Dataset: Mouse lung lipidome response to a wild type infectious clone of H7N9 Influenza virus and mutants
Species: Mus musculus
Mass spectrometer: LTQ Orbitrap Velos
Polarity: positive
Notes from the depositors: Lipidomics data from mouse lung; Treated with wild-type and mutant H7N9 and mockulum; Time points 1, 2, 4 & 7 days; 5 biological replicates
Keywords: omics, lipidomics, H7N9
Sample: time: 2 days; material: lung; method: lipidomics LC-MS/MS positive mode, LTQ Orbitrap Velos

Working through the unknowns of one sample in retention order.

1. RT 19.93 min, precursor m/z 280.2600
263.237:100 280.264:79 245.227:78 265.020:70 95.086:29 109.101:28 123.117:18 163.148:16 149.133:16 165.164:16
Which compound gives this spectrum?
No annotation.

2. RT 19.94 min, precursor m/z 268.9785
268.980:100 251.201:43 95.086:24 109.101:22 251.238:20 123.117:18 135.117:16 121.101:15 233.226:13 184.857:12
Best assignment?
No annotation.

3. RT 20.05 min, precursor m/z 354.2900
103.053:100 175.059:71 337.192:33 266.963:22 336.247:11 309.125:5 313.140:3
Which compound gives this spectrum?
Reads as siloxane background ion. This scan alone may not settle the call. (p = 0.93)
